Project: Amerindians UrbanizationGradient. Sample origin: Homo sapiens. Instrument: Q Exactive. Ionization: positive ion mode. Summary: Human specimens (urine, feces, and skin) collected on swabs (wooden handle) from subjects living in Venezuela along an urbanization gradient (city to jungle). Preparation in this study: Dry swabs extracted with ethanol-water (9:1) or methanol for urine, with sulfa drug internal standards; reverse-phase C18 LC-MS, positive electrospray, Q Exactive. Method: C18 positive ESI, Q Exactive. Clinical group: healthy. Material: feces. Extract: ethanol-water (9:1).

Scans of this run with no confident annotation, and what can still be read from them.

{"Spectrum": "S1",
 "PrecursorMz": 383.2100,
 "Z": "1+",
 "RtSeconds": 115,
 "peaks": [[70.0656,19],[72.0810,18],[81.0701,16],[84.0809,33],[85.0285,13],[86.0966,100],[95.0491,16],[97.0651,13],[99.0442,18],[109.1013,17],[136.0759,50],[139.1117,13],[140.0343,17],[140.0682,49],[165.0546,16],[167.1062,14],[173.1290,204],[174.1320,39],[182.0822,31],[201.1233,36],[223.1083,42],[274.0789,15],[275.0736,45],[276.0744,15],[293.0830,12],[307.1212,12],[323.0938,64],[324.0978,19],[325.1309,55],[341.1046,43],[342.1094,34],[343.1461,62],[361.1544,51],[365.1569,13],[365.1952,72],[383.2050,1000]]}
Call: Low-mass fragments fit 140.0343 C6H6NO3+, 109.1013 C8H13+, 86.0966 C5H12N+, 85.0285 C4H5O2+, 84.0809 C5H10N+, 81.0701 C6H9+, 72.0810 C4H10N+, 70.0656 C4H8N+. Commonly read as 86.0966 (leucine or isoleucine immonium), 84.0809 (lysine or pipecolate immonium), though other structures fit. No formula scored well. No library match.

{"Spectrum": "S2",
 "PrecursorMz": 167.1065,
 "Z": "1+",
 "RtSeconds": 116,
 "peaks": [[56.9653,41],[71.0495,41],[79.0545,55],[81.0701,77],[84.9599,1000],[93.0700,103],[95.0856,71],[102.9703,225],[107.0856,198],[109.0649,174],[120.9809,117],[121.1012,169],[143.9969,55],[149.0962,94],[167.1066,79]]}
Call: C10H15O2+; most likely C10H14O2 as [M+H]+. No structure assigned. Much of the strong signal is not assigned to this ion.

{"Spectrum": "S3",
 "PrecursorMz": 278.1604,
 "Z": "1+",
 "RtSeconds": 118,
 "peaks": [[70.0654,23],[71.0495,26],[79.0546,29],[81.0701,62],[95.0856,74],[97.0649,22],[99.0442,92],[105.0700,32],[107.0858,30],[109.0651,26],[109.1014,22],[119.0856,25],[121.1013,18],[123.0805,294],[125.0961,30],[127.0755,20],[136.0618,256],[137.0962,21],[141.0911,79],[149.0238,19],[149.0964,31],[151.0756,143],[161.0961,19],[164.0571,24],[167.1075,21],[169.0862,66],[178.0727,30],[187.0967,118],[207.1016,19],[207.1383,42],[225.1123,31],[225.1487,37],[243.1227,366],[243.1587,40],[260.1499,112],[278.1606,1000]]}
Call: Composition C12H24NO6+; not identified further. A better scan would help confirm this. Confidence 0.95.
Annotated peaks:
  m/z 278.1606 precursor
  m/z 260.1499 C12H22NO5+ (H2O lost)
  m/z 243.1227 C12H19O5+ (H2O + NH3 lost)
  m/z 225.1123 C12H17O4+ (2 H2O + NH3 lost)
  m/z 207.1016 C12H15O3+ (H9NO3 lost)
  m/z 187.0967 C9H15O4+ (C3H9NO2 lost)
  m/z 169.0862 C9H13O3+
  m/z 167.1075 C10H15O2+
  m/z 161.0961 C11H13O+
  m/z 151.0756 C9H11O2+
  m/z 149.0964 C10H13O+
  m/z 149.0238 C8H5O3+
  m/z 141.0911 C8H13O2+
  m/z 137.0962 C9H13O+
  m/z 127.0755 C7H11O2+
  m/z 123.0805 C8H11O+
  m/z 119.0856 C9H11+
  m/z 109.1014 C8H13+
  m/z 109.0651 C7H9O+
  m/z 107.0858 C8H11+
  m/z 105.0700 C8H9+
  m/z 99.0442 C5H7O2+
  m/z 97.0649 C6H9O+
  m/z 95.0856 C7H11+
  m/z 81.0701 C6H9+
  m/z 79.0546 C6H7+
  m/z 71.0495 C4H7O+

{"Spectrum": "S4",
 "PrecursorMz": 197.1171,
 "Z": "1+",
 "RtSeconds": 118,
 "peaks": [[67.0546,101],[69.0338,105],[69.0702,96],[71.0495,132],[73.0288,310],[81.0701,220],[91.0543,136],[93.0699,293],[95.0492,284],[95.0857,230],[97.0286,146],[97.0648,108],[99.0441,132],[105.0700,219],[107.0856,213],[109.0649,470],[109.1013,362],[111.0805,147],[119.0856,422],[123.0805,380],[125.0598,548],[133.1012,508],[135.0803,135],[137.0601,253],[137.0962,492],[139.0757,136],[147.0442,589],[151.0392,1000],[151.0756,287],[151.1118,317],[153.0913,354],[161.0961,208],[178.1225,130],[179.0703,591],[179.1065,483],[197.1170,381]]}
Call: Composition C11H17O3+; not identified further. Confidence 1.00.
Annotated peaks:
  m/z 197.1170 precursor
  m/z 179.1065 C11H15O2+ (H2O lost)
  m/z 161.0961 C11H13O+ (2 H2O lost)
  m/z 153.0913 C9H13O2+ (C2H4O lost)
  m/z 151.1118 C10H15O+ (CH2O2 lost)
  m/z 151.0756 C9H11O2+ (C2H6O lost)
  m/z 139.0757 C8H11O2+ (C3H6O lost)
  m/z 137.0962 C9H13O+ (C2H4O2 lost)
  m/z 137.0601 C8H9O2+ (C3H8O lost)
  m/z 135.0803 C9H11O+ (C2H6O2 lost)
  m/z 125.0598 C7H9O2+ (C4H8O lost)
  m/z 123.0805 C8H11O+ (C3H6O2 lost)
  m/z 119.0856 C9H11+ (C2H6O3 lost)
  m/z 111.0805 C7H11O+ (C4H6O2 lost)
  m/z 109.1013 C8H13+ (C3H4O3 lost)
  m/z 109.0649 C7H9O+ (C4H8O2 lost)
  m/z 107.0856 C8H11+ (C3H6O3 lost)
  m/z 105.0700 C8H9+ (C3H8O3 lost)
  m/z 99.0441 C5H7O2+ (C6H10O lost)
  m/z 97.0648 C6H9O+
  m/z 97.0286 C5H5O2+
  m/z 95.0857 C7H11+
  m/z 95.0492 C6H7O+
  m/z 93.0699 C7H9+
  m/z 91.0543 C7H7+
  m/z 81.0701 C6H9+
  m/z 73.0288 C3H5O2+
  m/z 71.0495 C4H7O+
  m/z 69.0702 C5H9+
  m/z 69.0338 C4H5O+
  m/z 67.0546 C5H7+
Possible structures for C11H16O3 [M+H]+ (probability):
  0.10 Loliolide, CC1(C)CC(O)CC2(C)OC(=O)C=C12
  0.90 none of these

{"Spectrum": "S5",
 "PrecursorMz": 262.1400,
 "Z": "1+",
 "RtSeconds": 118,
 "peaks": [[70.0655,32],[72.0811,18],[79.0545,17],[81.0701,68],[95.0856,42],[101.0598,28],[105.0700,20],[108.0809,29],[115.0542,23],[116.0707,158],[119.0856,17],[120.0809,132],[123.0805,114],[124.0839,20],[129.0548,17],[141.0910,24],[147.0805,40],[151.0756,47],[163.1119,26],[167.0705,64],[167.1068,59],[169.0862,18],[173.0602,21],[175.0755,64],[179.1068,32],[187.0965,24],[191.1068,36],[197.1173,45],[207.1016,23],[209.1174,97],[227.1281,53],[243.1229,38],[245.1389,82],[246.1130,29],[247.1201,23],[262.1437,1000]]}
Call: Low-mass fragments fit 120.0809 C8H10N+, 119.0856 C9H11+, 116.0707 C5H10NO2+, 108.0809 C7H10N+, 105.0700 C8H9+, 95.0856 C7H11+, 81.0701 C6H9+, 79.0545 C6H7+, 72.0811 C4H10N+, 70.0655 C4H8N+. Commonly read as 120.0809 (phenylalanine immonium), 70.0655 (proline immonium), though other structures fit. Formula candidates: C10H20N3O5+ (score 0.40, explains 78%). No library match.

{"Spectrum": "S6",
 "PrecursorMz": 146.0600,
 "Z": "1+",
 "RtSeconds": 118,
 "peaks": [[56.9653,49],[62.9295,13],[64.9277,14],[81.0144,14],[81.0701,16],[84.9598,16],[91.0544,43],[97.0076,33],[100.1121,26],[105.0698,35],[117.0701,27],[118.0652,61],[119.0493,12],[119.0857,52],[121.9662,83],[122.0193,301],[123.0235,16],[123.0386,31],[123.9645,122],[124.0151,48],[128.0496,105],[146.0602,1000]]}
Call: Composition C9H8NO+; not identified further.

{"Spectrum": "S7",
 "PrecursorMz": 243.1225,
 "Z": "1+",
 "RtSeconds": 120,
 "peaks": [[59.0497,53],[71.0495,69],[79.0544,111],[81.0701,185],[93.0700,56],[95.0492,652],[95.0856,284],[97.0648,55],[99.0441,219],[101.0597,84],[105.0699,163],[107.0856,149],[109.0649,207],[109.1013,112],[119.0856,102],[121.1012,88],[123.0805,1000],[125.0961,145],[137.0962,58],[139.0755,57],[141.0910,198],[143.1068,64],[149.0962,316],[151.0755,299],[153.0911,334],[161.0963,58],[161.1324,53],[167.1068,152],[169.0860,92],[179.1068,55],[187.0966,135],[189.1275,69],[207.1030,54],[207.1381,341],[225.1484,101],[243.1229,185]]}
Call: C12H19O5+; most likely C12H18O5 as [M+H]+. No structure assigned. Confidence 0.86.
Annotated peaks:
  m/z 243.1229 precursor
  m/z 207.1030 C12H15O3+ (2 H2O lost)
  m/z 187.0966 C9H15O4+ (C3H4O lost)
  m/z 179.1068 C11H15O2+ (CH2O2 + H2O lost)
  m/z 169.0860 C9H13O3+ (C3H6O2 lost)
  m/z 167.1068 C10H15O2+ (C2H4O3 lost)
  m/z 161.0963 C11H13O+ (CH6O4 lost)
  m/z 153.0911 C9H13O2+ (C3H6O3 lost)
  m/z 151.0755 C9H11O2+ (C3H8O3 lost)
  m/z 149.0962 C10H13O+ (C2H6O4 lost)
  m/z 143.1068 C8H15O2+
  m/z 141.0910 C8H13O2+
  m/z 139.0755 C8H11O2+
  m/z 137.0962 C9H13O+
  m/z 123.0805 C8H11O+
  m/z 119.0856 C9H11+
  m/z 109.1013 C8H13+
  m/z 109.0649 C7H9O+
  m/z 107.0856 C8H11+
  m/z 105.0699 C8H9+
  m/z 101.0597 C5H9O2+
  m/z 99.0441 C5H7O2+
  m/z 97.0648 C6H9O+
  m/z 95.0856 C7H11+
  m/z 95.0492 C6H7O+
  m/z 93.0700 C7H9+
  m/z 81.0701 C6H9+
  m/z 79.0544 C6H7+
  m/z 71.0495 C4H7O+
  m/z 59.0497 C3H7O+

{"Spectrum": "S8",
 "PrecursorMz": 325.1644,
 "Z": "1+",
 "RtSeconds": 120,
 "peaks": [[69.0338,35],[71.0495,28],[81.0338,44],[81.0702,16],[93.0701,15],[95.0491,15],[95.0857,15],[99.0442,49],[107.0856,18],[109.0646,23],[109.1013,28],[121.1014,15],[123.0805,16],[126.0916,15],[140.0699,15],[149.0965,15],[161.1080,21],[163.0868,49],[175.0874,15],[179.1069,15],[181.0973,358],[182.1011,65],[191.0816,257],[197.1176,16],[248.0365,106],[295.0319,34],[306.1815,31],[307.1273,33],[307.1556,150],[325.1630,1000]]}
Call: Tentative composition C15H26NaO6+. A better scan would help confirm this.

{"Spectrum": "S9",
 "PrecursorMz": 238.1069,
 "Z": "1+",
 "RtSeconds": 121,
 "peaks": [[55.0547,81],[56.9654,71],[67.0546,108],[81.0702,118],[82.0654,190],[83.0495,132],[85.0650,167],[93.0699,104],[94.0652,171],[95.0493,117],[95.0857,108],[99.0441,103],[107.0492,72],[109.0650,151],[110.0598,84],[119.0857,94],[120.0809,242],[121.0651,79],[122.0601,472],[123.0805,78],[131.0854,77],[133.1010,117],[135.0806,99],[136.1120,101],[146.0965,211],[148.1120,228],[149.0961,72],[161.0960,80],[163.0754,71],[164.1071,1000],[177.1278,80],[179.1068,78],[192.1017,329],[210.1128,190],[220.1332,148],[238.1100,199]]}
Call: C12H16NO4+; most likely C12H15NO4 as [M+H]+. No structure assigned. Confidence 0.73.
Annotated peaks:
  m/z 238.1100 precursor
  m/z 210.1128 C11H16NO3+ (CO lost)
  m/z 192.1017 C11H14NO2+ (CH2O2 lost)
  m/z 179.1068 C11H15O2+ (CHNO2 lost)
  m/z 164.1071 C10H14NO+ (C2H2O3 lost)
  m/z 163.0754 C10H11O2+ (C2H5NO2 lost)
  m/z 161.0960 C11H13O+ (CH3NO3 lost)
  m/z 149.0961 C10H13O+ (C2H3NO3 lost)
  m/z 148.1120 C10H14N+ (C2H2O4 lost)
  m/z 146.0965 C10H12N+ (C2H4O4 lost)
  m/z 136.1120 C9H14N+
  m/z 135.0806 C9H11O+
  m/z 131.0854 C10H11+
  m/z 123.0805 C8H11O+
  m/z 122.0601 C7H8NO+
  m/z 121.0651 C8H9O+
  m/z 120.0809 C8H10N+
  m/z 119.0857 C9H11+
  m/z 110.0598 C6H8NO+
  m/z 109.0650 C7H9O+
  m/z 107.0492 C7H7O+
  m/z 99.0441 C5H7O2+
  m/z 95.0857 C7H11+
  m/z 95.0493 C6H7O+
  m/z 94.0652 C6H8N+
  m/z 93.0699 C7H9+
  m/z 85.0650 C5H9O+
  m/z 83.0495 C5H7O+
  m/z 82.0654 C5H8N+
  m/z 81.0702 C6H9+
  m/z 67.0546 C5H7+
  m/z 55.0547 C4H7+

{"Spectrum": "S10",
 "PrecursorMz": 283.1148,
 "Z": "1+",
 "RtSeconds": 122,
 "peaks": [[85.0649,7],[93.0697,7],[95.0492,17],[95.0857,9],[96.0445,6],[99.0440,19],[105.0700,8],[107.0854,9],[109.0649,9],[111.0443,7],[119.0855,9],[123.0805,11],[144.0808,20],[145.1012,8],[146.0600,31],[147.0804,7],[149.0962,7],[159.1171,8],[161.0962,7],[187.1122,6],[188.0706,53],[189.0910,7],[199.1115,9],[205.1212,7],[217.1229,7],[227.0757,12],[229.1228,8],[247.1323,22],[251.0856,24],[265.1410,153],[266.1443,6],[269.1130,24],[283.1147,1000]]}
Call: Low-mass fragments fit 159.1171 C12H15+, 144.0808 C10H10N+, 119.0855 C9H11+, 107.0854 C8H11+, 95.0857 C7H11+. No formula scored well. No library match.

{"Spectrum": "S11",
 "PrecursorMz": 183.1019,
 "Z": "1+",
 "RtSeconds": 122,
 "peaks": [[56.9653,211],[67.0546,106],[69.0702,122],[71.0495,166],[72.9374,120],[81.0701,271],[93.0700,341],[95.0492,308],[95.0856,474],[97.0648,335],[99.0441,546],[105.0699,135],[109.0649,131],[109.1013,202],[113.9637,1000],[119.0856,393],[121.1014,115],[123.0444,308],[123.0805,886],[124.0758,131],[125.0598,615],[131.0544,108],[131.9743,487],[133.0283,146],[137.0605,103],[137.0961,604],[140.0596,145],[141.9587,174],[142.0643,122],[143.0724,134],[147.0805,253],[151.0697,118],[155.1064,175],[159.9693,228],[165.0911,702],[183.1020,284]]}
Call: C10H15O3+; most likely C10H14O3 as [M+H]+. No structure assigned. Confidence 0.82.
Annotated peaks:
  m/z 183.1020 precursor
  m/z 165.0911 C10H13O2+ (H2O lost)
  m/z 155.1064 C9H15O2+ (CO lost)
  m/z 147.0805 C10H11O+ (2 H2O lost)
  m/z 137.0961 C9H13O+ (CH2O2 lost)
  m/z 137.0605 C8H9O2+ (C2H6O lost)
  m/z 125.0598 C7H9O2+ (C3H6O lost)
  m/z 123.0805 C8H11O+ (C2H4O2 lost)
  m/z 123.0444 C7H7O2+ (C3H8O lost)
  m/z 119.0856 C9H11+ (CH2O2 + H2O lost)
  m/z 109.1013 C8H13+ (C2H2O3 lost)
  m/z 109.0649 C7H9O+ (C3H6O2 lost)
  m/z 105.0699 C8H9+ (C2H6O3 lost)
  m/z 99.0441 C5H7O2+ (C5H8O lost)
  m/z 97.0648 C6H9O+ (C4H6O2 lost)
  m/z 95.0856 C7H11+ (C3H4O3 lost)
  m/z 95.0492 C6H7O+ (C4H8O2 lost)
  m/z 93.0700 C7H9+ (C3H6O3 lost)
  m/z 81.0701 C6H9+
  m/z 71.0495 C4H7O+
  m/z 69.0702 C5H9+
  m/z 67.0546 C5H7+

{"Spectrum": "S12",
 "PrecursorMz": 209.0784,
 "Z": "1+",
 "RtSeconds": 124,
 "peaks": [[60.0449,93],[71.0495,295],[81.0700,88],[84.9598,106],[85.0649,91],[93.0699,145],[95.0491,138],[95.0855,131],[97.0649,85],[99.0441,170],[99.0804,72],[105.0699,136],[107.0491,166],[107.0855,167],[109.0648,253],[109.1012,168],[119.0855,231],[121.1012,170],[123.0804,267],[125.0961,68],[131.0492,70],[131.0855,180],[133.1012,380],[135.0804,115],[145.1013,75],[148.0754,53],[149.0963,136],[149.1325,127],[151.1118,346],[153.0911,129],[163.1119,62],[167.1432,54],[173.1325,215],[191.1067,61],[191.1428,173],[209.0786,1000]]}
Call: Low-mass fragments fit 109.1012 C8H13+, 107.0855 C8H11+, 95.0855 C7H11+, 93.0699 C7H9+, 81.0700 C6H9+, 60.0449 C2H6NO+. No formula scored well. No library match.

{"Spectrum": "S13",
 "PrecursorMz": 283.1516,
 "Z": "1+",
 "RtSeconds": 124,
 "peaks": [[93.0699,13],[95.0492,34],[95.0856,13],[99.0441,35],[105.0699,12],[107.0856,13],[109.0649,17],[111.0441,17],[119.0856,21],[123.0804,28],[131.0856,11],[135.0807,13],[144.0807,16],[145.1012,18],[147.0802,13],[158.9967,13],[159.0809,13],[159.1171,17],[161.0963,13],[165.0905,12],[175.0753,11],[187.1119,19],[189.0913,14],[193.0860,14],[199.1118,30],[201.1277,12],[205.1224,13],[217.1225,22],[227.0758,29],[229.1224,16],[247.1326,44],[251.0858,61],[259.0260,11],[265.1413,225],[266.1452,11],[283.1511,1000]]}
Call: Losses from the precursor: H2O to 265.1413. Low-mass fragments fit 159.1171 C12H15+, 145.1012 C11H13+, 144.0807 C10H10N+, 119.0856 C9H11+, 107.0856 C8H11+, 105.0699 C8H9+, 95.0856 C7H11+, 93.0699 C7H9+. No formula scored well. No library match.

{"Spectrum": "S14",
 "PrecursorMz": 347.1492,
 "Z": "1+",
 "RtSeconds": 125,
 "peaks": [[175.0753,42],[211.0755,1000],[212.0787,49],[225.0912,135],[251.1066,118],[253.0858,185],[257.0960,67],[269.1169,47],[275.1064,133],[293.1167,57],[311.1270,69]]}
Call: Tentatively Oc1ccc2cc1-c1cc(ccc1O)CC(O)C(O)CC(O)C(O)C2 or a related isomer (C19H22O6, [M+H]+). Confidence 0.51.
Annotated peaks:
  m/z 311.1270 C19H19O4+ (2 H2O lost)
  m/z 293.1167 C19H17O3+ (3 H2O lost)
  m/z 275.1064 C19H15O2+ (H8O4 lost)
  m/z 269.1169 C17H17O3+ (C2H6O3 lost)
  m/z 257.0960 C19H13O+ (H10O5 lost)
  m/z 253.0858 C16H13O3+ (C3H10O3 lost)
  m/z 251.1066 C17H15O2+ (C2H8O4 lost)
  m/z 225.0912 C15H13O2+
  m/z 211.0755 C14H11O2+
  m/z 175.0753 C11H11O2+
Possible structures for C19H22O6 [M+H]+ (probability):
  0.35 Oc1ccc2cc1-c1cc(ccc1O)CC(O)C(O)CC(O)C(O)C2
  0.11 Oc1ccc2cc1-c1cc(ccc1O)CC(O)C(O)C(O)CC(O)C2
  0.54 none of these

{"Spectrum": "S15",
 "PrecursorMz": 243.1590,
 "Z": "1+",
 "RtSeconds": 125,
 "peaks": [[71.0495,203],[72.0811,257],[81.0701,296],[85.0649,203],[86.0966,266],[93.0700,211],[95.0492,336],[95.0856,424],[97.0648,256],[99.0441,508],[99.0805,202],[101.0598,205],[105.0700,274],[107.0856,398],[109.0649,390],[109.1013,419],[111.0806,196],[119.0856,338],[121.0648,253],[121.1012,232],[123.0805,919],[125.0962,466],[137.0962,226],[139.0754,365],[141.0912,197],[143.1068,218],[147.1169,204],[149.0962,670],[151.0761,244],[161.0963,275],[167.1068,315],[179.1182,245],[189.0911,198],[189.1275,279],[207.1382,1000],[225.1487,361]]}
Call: Losses from the precursor: H2O to 225.1487, 2 H2O to 207.1382, 3 H2O to 189.1275. Low-mass fragments fit 109.1013 C8H13+, 107.0856 C8H11+, 95.0856 C7H11+, 93.0700 C7H9+, 86.0966 C5H12N+, 81.0701 C6H9+, 72.0811 C4H10N+. Commonly read as 86.0966 (leucine or isoleucine immonium), though other structures fit. No formula scored well. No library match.

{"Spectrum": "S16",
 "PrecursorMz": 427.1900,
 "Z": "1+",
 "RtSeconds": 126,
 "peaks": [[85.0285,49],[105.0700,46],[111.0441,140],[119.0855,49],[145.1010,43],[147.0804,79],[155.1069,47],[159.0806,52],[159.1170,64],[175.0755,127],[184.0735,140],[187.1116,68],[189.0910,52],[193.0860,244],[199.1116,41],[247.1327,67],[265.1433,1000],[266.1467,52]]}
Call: Low-mass fragments fit 159.1170 C12H15+. Formula candidates: C28H27O4+ (score 0.39, explains 96%). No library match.
